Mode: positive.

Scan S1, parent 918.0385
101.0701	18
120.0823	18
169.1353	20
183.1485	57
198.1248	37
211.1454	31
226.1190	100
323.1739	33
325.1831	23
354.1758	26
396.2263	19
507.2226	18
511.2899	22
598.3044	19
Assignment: By mass alone: 101.0701 C4H9N2O+. RT = 5.0 min

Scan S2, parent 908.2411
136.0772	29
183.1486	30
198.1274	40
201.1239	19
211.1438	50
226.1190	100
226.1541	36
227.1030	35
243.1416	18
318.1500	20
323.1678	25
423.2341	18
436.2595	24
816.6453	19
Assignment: Not annotated. RT = 5.1 min

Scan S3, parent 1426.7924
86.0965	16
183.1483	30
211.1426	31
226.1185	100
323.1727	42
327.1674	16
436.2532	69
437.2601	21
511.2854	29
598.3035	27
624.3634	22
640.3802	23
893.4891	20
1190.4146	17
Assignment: By mass alone: 86.0965 C5H12N+. Commonly read as 86.0965 (leucine or isoleucine immonium), though other structures fit. RT = 5.1 min

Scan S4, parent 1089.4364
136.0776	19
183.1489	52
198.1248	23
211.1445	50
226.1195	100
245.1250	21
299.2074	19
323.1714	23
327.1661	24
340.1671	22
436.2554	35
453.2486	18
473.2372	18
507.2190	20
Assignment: Unknown. RT = 5.1 min

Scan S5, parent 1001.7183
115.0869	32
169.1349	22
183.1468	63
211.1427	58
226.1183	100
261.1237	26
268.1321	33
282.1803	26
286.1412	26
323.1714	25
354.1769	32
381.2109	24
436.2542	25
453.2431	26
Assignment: By mass alone: 115.0869 C5H11N2O+. RT = 5.2 min

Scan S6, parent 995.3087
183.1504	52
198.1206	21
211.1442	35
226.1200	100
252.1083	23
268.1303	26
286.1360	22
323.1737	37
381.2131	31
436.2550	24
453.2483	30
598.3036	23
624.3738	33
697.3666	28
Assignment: Unassigned. RT = 5.2 min

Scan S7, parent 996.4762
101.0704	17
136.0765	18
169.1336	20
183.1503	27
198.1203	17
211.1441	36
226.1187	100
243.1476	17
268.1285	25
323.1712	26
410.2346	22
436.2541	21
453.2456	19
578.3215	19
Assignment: By mass alone: 169.1336 C9H17N2O+, 136.0765 C8H10NO+, 101.0704 C4H9N2O+. Commonly read as 136.0765 (tyrosine immonium), though other structures fit. RT = 5.3 min

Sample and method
Organism or sample type: Homo sapiens
Instrument: maXis
Extract: methanol-water (4:1)
Method: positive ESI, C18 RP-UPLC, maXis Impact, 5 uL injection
Material: breast milk
Clinical group: healthy
